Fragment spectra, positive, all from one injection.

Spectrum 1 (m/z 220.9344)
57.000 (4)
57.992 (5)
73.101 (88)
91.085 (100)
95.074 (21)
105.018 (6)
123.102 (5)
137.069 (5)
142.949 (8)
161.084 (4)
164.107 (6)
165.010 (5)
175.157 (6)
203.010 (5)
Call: Likely siloxane background ion. This scan alone may not settle the call. Retention 8.3 min.

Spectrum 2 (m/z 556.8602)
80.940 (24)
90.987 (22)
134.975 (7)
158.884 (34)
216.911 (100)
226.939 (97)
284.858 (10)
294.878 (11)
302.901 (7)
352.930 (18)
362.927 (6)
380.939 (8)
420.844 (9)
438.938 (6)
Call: Likely inorganic or metal-containing ion. Retention 8.2 min.

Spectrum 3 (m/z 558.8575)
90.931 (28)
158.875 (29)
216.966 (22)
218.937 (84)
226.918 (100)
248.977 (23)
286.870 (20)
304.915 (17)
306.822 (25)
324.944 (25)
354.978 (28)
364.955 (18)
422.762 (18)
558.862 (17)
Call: Likely inorganic or metal-containing ion. Retention 8.2 min.

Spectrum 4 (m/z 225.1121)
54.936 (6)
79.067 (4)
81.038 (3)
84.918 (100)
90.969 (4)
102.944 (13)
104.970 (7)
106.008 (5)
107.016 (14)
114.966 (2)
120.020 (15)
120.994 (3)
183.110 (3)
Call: Composition C12H17O4+; not identified further. This scan alone may not settle the call. Some main peaks are unassigned, so the spectrum may be mixed. Retention 8.2 min.

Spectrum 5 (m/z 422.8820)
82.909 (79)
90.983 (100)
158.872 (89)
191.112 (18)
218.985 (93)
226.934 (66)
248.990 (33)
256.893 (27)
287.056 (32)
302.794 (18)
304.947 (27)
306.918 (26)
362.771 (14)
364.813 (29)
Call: Likely inorganic or metal-containing ion. Retention 8.3 min.

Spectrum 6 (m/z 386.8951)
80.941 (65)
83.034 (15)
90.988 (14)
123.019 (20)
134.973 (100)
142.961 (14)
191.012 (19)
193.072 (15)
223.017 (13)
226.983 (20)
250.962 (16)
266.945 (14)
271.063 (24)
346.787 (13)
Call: Likely inorganic or metal-containing ion. Retention 8.2 min.

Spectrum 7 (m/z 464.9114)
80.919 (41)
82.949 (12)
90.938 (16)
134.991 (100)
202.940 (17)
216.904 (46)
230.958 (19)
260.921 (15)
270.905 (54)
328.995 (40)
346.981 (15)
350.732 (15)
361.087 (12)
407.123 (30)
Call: Likely inorganic or metal-containing ion. Retention 8.2 min.

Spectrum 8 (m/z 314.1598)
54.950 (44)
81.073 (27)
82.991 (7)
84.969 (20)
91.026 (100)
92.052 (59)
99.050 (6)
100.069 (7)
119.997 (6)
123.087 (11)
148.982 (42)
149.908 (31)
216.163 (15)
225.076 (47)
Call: Ion formula probably C15H24NO6+. Some main peaks are unassigned, so the spectrum may be mixed. Retention 8.2 min.

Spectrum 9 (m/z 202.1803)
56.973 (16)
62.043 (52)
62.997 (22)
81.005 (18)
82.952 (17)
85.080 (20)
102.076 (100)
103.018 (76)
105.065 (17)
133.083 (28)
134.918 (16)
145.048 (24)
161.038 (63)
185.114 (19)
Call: Ion formula probably C11H24NO2+. Some main peaks are unassigned, so the spectrum may be mixed. Retention 8.2 min.

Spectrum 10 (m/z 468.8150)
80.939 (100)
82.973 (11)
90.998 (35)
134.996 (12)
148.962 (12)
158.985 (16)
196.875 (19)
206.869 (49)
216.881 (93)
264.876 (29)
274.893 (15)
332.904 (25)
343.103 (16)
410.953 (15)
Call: Likely inorganic or metal-containing ion. Retention 8.2 min.

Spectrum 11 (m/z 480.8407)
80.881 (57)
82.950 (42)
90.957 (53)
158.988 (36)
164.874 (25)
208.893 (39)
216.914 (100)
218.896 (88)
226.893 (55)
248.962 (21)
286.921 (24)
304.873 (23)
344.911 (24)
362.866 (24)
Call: Likely inorganic or metal-containing ion. Retention 8.3 min.

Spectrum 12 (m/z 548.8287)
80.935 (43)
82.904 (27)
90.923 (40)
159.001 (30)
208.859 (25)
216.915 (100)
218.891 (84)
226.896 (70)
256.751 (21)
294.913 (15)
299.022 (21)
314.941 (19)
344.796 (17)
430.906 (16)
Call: Likely inorganic or metal-containing ion. Retention 8.2 min.

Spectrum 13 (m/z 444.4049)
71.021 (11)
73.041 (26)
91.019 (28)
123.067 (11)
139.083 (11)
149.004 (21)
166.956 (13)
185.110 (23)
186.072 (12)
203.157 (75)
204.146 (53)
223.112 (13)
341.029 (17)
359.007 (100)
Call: Composition C26H54NO4+; not identified further. This scan alone may not settle the call. Some main peaks are unassigned, so the spectrum may be mixed. Retention 8.2 min.

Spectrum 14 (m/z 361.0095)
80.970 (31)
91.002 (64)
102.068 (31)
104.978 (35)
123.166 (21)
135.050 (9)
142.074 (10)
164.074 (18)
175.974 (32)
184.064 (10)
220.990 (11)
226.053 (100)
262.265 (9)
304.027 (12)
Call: Likely inorganic or metal-containing ion. This scan alone may not settle the call. Retention 8.2 min.

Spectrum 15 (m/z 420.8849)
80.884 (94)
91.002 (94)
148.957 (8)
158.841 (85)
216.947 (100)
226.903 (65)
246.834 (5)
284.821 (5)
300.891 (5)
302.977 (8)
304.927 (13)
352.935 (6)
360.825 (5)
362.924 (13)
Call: Likely inorganic or metal-containing ion. Retention 8.3 min.

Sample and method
Organism or sample type: Homo sapiens
Acquired on: Orbitrap Eclipse
Preparation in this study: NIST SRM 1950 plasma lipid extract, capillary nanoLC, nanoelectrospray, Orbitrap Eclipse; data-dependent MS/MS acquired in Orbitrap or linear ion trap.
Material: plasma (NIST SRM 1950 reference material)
Method: MS/MS in quadrupole linear ion trap
Project: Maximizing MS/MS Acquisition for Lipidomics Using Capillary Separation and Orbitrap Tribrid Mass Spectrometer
